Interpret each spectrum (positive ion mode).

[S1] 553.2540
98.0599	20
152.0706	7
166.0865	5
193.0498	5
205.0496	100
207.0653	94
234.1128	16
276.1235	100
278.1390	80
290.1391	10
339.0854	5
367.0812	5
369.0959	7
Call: Likely formula C30H36N2O8 ([M+H]+, ion C30H37N2O8+). This scan alone may not settle the call. Estimated probability 0.72. Observed at 8.1 min.
Annotated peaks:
- 369.0959 = C20H17O7+
- 367.0812 = C20H15O7+
- 339.0854 = C19H15O6+
- 290.1391 = C16H20NO4+
- 278.1390 = C15H20NO4+
- 276.1235 = C15H18NO4+
- 234.1128 = C13H16NO3+
- 207.0653 = C11H11O4+
- 205.0496 = C11H9O4+
- 193.0498 = C10H9O4+
- 166.0865 = C9H12NO2+
- 152.0706 = C8H10NO2+
- 98.0599 = C5H8NO+

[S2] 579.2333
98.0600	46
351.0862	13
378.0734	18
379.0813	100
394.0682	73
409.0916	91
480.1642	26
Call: Fragments with one fitting formula: 98.0600 C5H8NO+. Tentative formulas, best first: C31H35N2O9+ (100% of fragment height). Observed at 8.0 min.

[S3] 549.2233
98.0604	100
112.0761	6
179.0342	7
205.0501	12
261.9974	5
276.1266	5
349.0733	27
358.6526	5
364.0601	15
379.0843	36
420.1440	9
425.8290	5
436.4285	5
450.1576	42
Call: Fragments with one fitting formula: 112.0761 C6H10NO+, 98.0604 C5H8NO+. Observed at 8.1 min.

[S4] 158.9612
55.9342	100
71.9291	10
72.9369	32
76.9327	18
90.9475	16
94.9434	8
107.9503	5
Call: Reads as inorganic or metal-containing ion. Estimated probability 0.80. Observed at 8.2 min.

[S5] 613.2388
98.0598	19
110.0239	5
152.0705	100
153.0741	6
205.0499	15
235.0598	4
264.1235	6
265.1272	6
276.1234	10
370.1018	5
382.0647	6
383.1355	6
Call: Likely formula C31H36N2O11 ([M+H]+, ion C31H37N2O11+). This scan alone may not settle the call. Estimated probability 0.72. Observed at 8.2 min.
Annotated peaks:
- 276.1234 = C15H18NO4+
- 265.1272 = C11H21O7+
- 264.1235 = C14H18NO4+
- 235.0598 = C12H11O5+
- 205.0499 = C11H9O4+
- 152.0705 = C8H10NO2+
- 110.0239 = C5H4NO2+
- 98.0598 = C5H8NO+

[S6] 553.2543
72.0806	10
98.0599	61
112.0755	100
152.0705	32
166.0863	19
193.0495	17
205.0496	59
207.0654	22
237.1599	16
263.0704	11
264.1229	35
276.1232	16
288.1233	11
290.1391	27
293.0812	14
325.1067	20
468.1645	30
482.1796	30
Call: Likely formula C30H36N2O8 ([M+H]+, ion C30H37N2O8+). Estimated probability 0.78. Observed at 8.2 min.
Annotated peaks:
- 482.1796 = C26H28NO8+ (C4H9N lost)
- 468.1645 = C25H26NO8+ (C5H11N lost)
- 325.1067 = C19H17O5+
- 293.0812 = C18H13O4+
- 290.1391 = C16H20NO4+
- 288.1233 = C16H18NO4+
- 276.1232 = C15H18NO4+
- 264.1229 = C14H18NO4+
- 263.0704 = C17H11O3+
- 237.1599 = C13H21N2O2+
- 207.0654 = C11H11O4+
- 205.0496 = C11H9O4+
- 193.0495 = C10H9O4+
- 166.0863 = C9H12NO2+
- 152.0705 = C8H10NO2+
- 112.0755 = C6H10NO+
- 98.0599 = C5H8NO+
- 72.0806 = C4H10N+

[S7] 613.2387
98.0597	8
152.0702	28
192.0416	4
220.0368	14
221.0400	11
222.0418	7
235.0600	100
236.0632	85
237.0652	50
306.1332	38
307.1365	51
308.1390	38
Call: Fragments with one fitting formula: 152.0702 C8H10NO2+, 98.0597 C5H8NO+. Observed at 8.1 min.

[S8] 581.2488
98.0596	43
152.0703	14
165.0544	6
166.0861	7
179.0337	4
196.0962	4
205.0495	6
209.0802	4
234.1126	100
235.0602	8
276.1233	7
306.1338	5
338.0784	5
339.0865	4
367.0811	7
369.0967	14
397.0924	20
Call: [M+H]+ of C31H36N2O9; a weak lead is COc1cc2c(cc1C1C(C(=O)N3CCCC3)C(c3cc4c(c(OC)c3OC)OCO4)C1C(=O)N1CCCC1)OCO2 or something close to it. This scan alone may not settle the call. Estimated probability 0.51. Observed at 8.3 min.
Chance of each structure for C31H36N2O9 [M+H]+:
- COc1cc2c(cc1C1C(C(=O)N3CCCC3)C(c3cc4c(c(OC)c3OC)OCO4)C1C(=O)N1CCCC1)OCO2 0.21
- not listed 0.79
Annotated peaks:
- 397.0924 = C21H17O8+
- 369.0967 = C20H17O7+
- 367.0811 = C20H15O7+
- 339.0865 = C19H15O6+
- 306.1338 = C16H20NO5+
- 276.1233 = C15H18NO4+
- 235.0602 = C12H11O5+
- 234.1126 = C13H16NO3+
- 209.0802 = C11H13O4+
- 205.0495 = C11H9O4+
- 196.0962 = C10H14NO3+
- 179.0337 = C9H7O4+
- 166.0861 = C9H12NO2+
- 165.0544 = C9H9O3+
- 152.0703 = C8H10NO2+
- 98.0596 = C5H8NO+

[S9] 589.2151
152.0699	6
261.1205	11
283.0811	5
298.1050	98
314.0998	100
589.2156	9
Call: Fragments with one fitting formula: 152.0699 C8H10NO2+. Tentative formulas, best first: C30H34N2NaO9+ (89% of fragment height). Observed at 8.2 min.

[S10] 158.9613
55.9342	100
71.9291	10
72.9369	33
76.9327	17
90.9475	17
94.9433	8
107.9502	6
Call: Reads as inorganic or metal-containing ion. Estimated probability 0.80. Observed at 8.1 min.

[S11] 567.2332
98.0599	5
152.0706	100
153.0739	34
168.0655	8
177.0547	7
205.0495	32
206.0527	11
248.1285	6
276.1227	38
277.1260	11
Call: Fragments with one fitting formula: 168.0655 C8H10NO3+, 152.0706 C8H10NO2+. Observed at 8.2 min.

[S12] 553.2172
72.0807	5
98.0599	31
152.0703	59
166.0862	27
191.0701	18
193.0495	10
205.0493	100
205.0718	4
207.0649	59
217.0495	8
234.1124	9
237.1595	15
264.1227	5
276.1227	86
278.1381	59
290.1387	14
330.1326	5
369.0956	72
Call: Fragments with one fitting formula: 166.0862 C9H12NO2+, 152.0703 C8H10NO2+, 98.0599 C5H8NO+, 72.0807 C4H10N+. Tentative formulas, best first: C29H33N2O9+ (98% of fragment height). Observed at 8.2 min.

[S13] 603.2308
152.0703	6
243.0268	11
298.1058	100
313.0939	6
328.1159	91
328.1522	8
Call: Likely formula C31H36N2O9 ([M+Na]+, ion C31H36N2NaO9+). Estimated probability 0.71. Observed at 8.1 min.
Chance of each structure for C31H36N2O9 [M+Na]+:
- COc1cc2c(cc1C1C(C(=O)N3CCCC3)C(c3cc4c(c(OC)c3OC)OCO4)C1C(=O)N1CCCC1)OCO2 0.14
- COc1cc2c(cc1C1C(C(=O)N3CCCC3)C(c3cc4c(cc3OC)OCO4)C1C(=O)N1CCC(OC)C1)OCO2 0.05
- not listed 0.81
Annotated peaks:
- 328.1522 = C17H23NNaO4+
- 328.1159 = C16H19NNaO5+
- 313.0939 = C18H14N2NaO2+
- 298.1058 = C17H16NO4+
- 243.0268 = C11H8NaO5+
- 152.0703 = C8H10NO2+

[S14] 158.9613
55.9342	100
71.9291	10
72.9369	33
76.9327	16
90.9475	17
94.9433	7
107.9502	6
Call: Reads as inorganic or metal-containing ion. Estimated probability 0.80. Observed at 8.1 min.

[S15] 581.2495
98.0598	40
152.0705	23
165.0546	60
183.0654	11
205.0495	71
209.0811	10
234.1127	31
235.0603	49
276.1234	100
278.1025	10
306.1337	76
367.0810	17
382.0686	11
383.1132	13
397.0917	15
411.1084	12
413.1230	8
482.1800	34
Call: [M+H]+ of C31H36N2O9; a weak lead is COc1cc2c(cc1C1C(C(=O)N3CCCC3)C(c3cc4c(c(OC)c3OC)OCO4)C1C(=O)N1CCCC1)OCO2 or something close to it. Likely class: Benzodioxoles. Estimated probability 0.52. Observed at 8.2 min.
Chance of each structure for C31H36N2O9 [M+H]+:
- COc1cc2c(cc1C1C(C(=O)N3CCCC3)C(c3cc4c(c(OC)c3OC)OCO4)C1C(=O)N1CCCC1)OCO2 0.26
- not listed 0.74
Annotated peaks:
- 482.1800 = C26H28NO8+ (C5H9NO lost)
- 413.1230 = C22H21O8+
- 397.0917 = C21H17O8+
- 383.1132 = C21H19O7+
- 382.0686 = C20H14O8+•
- 367.0810 = C20H15O7+
- 306.1337 = C16H20NO5+
- 278.1025 = C14H16NO5+
- 276.1234 = C15H18NO4+
- 235.0603 = C12H11O5+
- 234.1127 = C13H16NO3+
- 209.0811 = C11H13O4+
- 205.0495 = C11H9O4+
- 183.0654 = C9H11O4+
- 165.0546 = C9H9O3+
- 152.0705 = C8H10NO2+
- 98.0598 = C5H8NO+

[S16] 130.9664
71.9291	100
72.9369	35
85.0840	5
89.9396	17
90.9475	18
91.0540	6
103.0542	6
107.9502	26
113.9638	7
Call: Reads as inorganic or metal-containing ion. Estimated probability 0.80. Observed at 8.2 min.

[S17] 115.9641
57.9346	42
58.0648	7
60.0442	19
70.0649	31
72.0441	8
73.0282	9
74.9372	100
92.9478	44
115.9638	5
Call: Likely nickel adduct ion: NiC2H4NO+. Estimated probability 0.86. Observed at 8.1 min.

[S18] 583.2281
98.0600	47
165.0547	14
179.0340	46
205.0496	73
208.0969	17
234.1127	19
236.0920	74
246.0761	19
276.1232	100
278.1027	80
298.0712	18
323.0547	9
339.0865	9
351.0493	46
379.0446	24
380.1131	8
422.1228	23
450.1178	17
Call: Likely formula C30H34N2O10 ([M+H]+, ion C30H35N2O10+). Likely class: Benzodioxoles. Estimated probability 0.85. Observed at 8.1 min.
Annotated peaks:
- 450.1178 = C24H20NO8+
- 422.1228 = C23H20NO7+
- 380.1131 = C21H18NO6+
- 379.0446 = C20H11O8+
- 351.0493 = C19H11O7+
- 339.0865 = C19H15O6+
- 323.0547 = C18H11O6+
- 298.0712 = C16H12NO5+
- 278.1027 = C14H16NO5+
- 276.1232 = C15H18NO4+
- 246.0761 = C13H12NO4+
- 236.0920 = C12H14NO4+
- 234.1127 = C13H16NO3+
- 208.0969 = C11H14NO3+
- 205.0496 = C11H9O4+
- 179.0340 = C9H7O4+
- 165.0547 = C9H9O3+
- 98.0600 = C5H8NO+

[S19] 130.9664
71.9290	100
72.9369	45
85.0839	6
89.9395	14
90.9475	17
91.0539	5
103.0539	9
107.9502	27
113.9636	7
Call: Reads as inorganic or metal-containing ion. Estimated probability 0.80. Observed at 8.2 min.

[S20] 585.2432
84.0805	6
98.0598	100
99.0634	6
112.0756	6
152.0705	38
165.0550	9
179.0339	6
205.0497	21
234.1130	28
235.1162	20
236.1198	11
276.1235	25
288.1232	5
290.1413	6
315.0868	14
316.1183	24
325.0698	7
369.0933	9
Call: Fragments with one fitting formula: 152.0705 C8H10NO2+, 112.0756 C6H10NO+, 98.0598 C5H8NO+, 84.0805 C5H10N+. Observed at 8.2 min.

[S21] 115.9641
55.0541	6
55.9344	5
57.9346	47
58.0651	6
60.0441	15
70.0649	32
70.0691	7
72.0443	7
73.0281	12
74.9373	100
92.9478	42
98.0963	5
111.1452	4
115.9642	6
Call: Likely nickel adduct ion: NiC2H4NO+. Estimated probability 0.86. Observed at 8.1 min.

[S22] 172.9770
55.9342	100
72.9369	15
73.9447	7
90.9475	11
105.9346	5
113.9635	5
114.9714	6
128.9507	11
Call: Reads as inorganic or metal-containing ion. Estimated probability 0.80. Observed at 8.2 min.

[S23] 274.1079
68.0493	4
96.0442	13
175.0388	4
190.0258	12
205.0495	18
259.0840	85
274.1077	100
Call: Likely formula C15H15NO4 ([M+H]+, ion C15H16NO4+). This scan alone may not settle the call. Estimated probability 0.82. Observed at 8.0 min.
Chance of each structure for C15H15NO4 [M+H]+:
- COc1cc2c(cc1C=CC(=O)N1C=CCC1)OCO2 (in silico) 0.16
- not listed 0.84
Annotated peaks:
- 274.1077 = C15H16NO4+ (precursor)
- 259.0840 = C14H13NO4+•
- 205.0495 = C11H9O4+ (C4H7N lost)
- 190.0258 = C10H6O4+•
- 175.0388 = C10H7O3+ (C5H9NO lost)
- 96.0442 = C5H6NO+
- 68.0493 = C4H6N+

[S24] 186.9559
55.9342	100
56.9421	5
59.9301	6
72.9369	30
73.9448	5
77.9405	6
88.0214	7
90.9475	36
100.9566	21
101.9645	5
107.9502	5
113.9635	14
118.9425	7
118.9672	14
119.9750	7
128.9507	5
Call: Reads as inorganic or metal-containing ion. Estimated probability 0.80. Observed at 8.1 min.

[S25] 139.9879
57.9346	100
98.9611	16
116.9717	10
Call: Reads as inorganic or metal-containing ion. Estimated probability 0.80. Observed at 8.3 min.

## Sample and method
Sample origin: Piper
Instrument: Orbitrap ID-X
Preparation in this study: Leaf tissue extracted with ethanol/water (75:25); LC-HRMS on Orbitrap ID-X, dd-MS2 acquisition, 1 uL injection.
This injection: material: leaf; method: LC-HRMS Orbitrap ID-X, dd-MS2, 1 uL injection; extract: ethanol/water 75:25
Study: Piper Plants LC-HRMS Screening
